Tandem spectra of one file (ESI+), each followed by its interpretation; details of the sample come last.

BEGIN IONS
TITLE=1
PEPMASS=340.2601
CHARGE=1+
59.061 82 C2H7N2+
69.071 83 C5H9+
89.061 65
96.081 314 C6H10N+
102.128 65 C6H16N+
103.040 99 C4H7O3+
113.108 168 C6H13N2+
114.092 390 C6H12NO+
209.165 492 C12H21N2O+
226.192 61 C12H24N3O+
227.176 216 C12H23N2O2+
322.250 712 C18H32N3O2+ (H2O lost)
323.253 116
340.260 999 C18H34N3O3+ (precursor)
END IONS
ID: Likely O=C1CCCCCNC(=O)CCCCCNC(=O)CCCCCN1 (C18H33N3O3, [M+H]+). Likely class: Lactams. Retention time: 99 s.
Chance of each structure for C18H33N3O3 [M+H]+: O=C1CCCCCNC(=O)CCCCCNC(=O)CCCCCN1, p=0.73; other, p=0.27

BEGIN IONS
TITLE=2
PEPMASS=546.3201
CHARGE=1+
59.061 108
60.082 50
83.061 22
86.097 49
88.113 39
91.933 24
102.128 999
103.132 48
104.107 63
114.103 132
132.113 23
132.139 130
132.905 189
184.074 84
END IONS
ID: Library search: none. No formula scored well. Fragments with one fitting formula: 132.139 C7H18NO+, 104.107 C5H14NO+, 102.128 C6H16N+, 60.082 C3H10N+, 59.061 C2H7N2+. Retention time: 133 s.

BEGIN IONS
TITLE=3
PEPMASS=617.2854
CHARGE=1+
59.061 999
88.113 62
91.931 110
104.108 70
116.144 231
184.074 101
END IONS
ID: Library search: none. No formula scored well. Fragments with one fitting formula: 116.144 C7H18N+, 104.108 C5H14NO+, 88.113 C5H14N+, 59.061 C2H7N2+. Retention time: 148 s.

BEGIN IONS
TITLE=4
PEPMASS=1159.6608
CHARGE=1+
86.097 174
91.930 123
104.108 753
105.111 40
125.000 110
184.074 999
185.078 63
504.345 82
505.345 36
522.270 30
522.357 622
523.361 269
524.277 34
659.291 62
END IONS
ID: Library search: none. No formula scored well. Fragments with one fitting formula: 104.108 C5H14NO+, 86.097 C5H12N+. Commonly read as 104.108 (choline), though other structures fit. Retention time: 249 s.

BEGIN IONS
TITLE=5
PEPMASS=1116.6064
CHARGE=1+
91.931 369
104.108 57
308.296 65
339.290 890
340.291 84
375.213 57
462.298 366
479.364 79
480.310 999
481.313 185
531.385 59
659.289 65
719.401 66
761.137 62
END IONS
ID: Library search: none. No formula scored well. Fragments with one fitting formula: 104.108 C5H14NO+. Retention time: 250 s.

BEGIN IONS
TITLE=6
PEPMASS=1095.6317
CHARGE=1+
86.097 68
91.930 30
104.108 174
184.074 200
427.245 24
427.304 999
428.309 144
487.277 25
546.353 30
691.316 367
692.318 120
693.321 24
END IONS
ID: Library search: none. No formula scored well. Fragments with one fitting formula: 104.108 C5H14NO+, 86.097 C5H12N+. Commonly read as 104.108 (choline), though other structures fit. Retention time: 293 s.

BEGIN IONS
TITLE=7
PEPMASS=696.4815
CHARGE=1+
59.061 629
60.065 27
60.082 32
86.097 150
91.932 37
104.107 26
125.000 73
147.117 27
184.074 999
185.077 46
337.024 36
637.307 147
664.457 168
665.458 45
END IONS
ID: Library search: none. No formula scored well. Neutral losses: CH4O to 664.457. Fragments with one fitting formula: 86.097 C5H12N+, 59.061 C2H7N2+. Retention time: 316 s.

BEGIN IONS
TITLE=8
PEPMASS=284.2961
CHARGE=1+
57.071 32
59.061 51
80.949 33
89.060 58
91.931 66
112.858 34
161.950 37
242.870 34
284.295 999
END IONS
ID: Tentative composition C18H38NO+. Retention time: 358 s.

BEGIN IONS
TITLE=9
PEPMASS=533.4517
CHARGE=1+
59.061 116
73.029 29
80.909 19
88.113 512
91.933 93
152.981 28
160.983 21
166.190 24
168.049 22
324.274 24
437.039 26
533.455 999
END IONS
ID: The ion is C32H62NaO4+. Another ion of the same compound would help confirm this. Retention time: 410 s.

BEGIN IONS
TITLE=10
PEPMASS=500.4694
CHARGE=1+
57.071 397 C4H9+
59.061 999
71.086 651 C5H11+
85.102 539 C6H13+
88.113 105
99.117 71 C7H15+
101.061 192 C5H9O2+
111.045 200 C6H7O2+
129.055 346 C6H9O3+
147.066 256 C6H11O4+
227.081 110
297.244 335
315.255 66 C18H35O4+
483.442 107 C30H59O4+ (NH3 lost)
END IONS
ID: Likely formula C30H58O4 ([M+NH4]+, ion C30H62NO4+). Likely class: Fatty Acyls. Retention time: 442 s.
Chance of each structure for C30H58O4 [M+NH4]+: bis(10-methylundecyl) hexanedioate, CC(C)CCCCCCCCCOC(=O)CCCCC(=O)OCCCCCCCCCC(C)C, p=0.13; didodecyl hexanedioate, CCCCCCCCCCCCOC(=O)CCCCC(=O)OCCCCCCCCCCCC, p=0.10; bis(2-butyloctyl) hexanedioate, CCCCCCC(CCCC)COC(=O)CCCCC(=O)OCC(CCCC)CCCCCC, p=0.04; bis(2-ethyldecyl) hexanedioate, CCCCCCCCC(CC)COC(=O)CCCCC(=O)OCC(CC)CCCCCCCC, p=0.03; other, p=0.70

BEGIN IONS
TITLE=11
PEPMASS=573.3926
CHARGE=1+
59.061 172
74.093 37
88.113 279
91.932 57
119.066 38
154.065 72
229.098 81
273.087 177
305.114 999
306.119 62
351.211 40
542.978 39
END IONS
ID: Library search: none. No formula scored well. Fragments with one fitting formula: 88.113 C5H14N+, 59.061 C2H7N2+. Retention time: 483 s.

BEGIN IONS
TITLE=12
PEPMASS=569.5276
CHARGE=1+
57.071 38
59.061 999 C2H7N2+
73.029 33
88.112 110 C5H14N+
89.060 141
91.929 152
91.935 60
132.177 29
177.113 34
209.110 29
398.886 28
417.166 35
END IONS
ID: Tentative composition C34H69N2O4+. Another ion of the same compound would help confirm this. Retention time: 486 s.

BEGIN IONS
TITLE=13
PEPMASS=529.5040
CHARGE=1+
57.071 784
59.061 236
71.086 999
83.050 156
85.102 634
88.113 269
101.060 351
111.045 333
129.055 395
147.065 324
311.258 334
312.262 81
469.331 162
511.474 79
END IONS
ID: The ion is C32H66NO4+. Likely class: Fatty Acyls. The selected precursor is its M+1 isotope peak. Retention time: 645 s.

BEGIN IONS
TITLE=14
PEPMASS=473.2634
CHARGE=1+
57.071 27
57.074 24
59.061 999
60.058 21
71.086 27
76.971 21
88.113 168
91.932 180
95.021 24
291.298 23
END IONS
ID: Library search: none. No formula scored well. Fragments with one fitting formula: 88.113 C5H14N+, 59.061 C2H7N2+. Retention time: 734 s.

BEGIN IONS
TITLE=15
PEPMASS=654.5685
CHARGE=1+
57.071 539 C4H9+
59.061 999
67.055 177 C5H7+
71.086 294 C5H11+
81.071 312 C6H9+
88.113 214
91.932 265
95.086 277 C7H11+
127.112 278 C8H15O+
155.144 194 C10H19O+
355.285 984 C21H39O4+
356.290 158
465.395 710 C29H53O4+
493.427 633 C31H57O4+
END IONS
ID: The ion is C39H76NO6+. Retention time: 847 s.

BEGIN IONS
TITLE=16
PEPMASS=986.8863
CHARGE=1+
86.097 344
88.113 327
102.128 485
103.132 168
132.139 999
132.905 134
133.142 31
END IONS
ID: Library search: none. No formula scored well. Fragments with one fitting formula: 132.139 C7H18NO+, 102.128 C6H16N+, 88.113 C5H14N+, 86.097 C5H12N+. Commonly read as 86.097 (leucine or isoleucine immonium), though other structures fit. Retention time: 974 s.

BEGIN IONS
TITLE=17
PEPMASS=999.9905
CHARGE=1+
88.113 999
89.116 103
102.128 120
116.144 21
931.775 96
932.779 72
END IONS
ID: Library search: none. No formula scored well. Fragments with one fitting formula: 102.128 C6H16N+, 88.113 C5H14N+. Retention time: 1003 s.

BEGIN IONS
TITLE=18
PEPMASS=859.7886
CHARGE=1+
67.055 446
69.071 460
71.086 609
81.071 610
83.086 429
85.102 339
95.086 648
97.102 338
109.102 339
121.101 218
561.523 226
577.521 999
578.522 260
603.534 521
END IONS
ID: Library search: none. No formula scored well. Fragments with one fitting formula: 109.102 C8H13+, 97.102 C7H13+, 95.086 C7H11+, 85.102 C6H13+, 83.086 C6H11+, 81.071 C6H9+, 71.086 C5H11+, 69.071 C5H9+, 67.055 C5H7+. Retention time: 1004 s.

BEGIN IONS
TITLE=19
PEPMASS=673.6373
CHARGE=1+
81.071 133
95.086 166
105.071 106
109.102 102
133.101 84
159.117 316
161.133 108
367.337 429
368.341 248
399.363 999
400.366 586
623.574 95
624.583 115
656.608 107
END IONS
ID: Likely formula C44H78O3 ([M+NH4]+, ion C44H82NO3+). The selected precursor is its M+1 isotope peak. Retention time: 1026 s.

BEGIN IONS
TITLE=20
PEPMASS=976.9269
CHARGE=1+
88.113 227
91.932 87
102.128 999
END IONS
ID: Tentative composition C62H122NO6+. Retention time: 1034 s.

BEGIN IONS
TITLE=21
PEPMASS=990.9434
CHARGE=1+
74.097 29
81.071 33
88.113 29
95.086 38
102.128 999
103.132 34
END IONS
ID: Tentative composition C63H124NO6+. Retention time: 1044 s.

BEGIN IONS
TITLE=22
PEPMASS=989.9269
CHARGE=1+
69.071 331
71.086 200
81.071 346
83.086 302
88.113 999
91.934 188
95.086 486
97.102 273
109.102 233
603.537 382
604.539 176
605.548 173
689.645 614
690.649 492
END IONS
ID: The ion is C63H122NO6+. Likely class: Glycerolipids. The selected precursor is its M+1 isotope peak. Retention time: 1069 s.

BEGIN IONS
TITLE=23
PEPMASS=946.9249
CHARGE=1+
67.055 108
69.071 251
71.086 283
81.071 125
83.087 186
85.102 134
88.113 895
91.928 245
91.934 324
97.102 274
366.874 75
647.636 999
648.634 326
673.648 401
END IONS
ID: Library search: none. No formula scored well. Fragments with one fitting formula: 97.102 C7H13+, 88.113 C5H14N+, 85.102 C6H13+, 83.087 C6H11+, 81.071 C6H9+, 71.086 C5H11+, 69.071 C5H9+, 67.055 C5H7+. Retention time: 1082 s.

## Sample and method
Instrument: Q-Exactive
Preparation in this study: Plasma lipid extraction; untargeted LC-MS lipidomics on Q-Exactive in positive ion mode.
Run type: pooled QC
Project: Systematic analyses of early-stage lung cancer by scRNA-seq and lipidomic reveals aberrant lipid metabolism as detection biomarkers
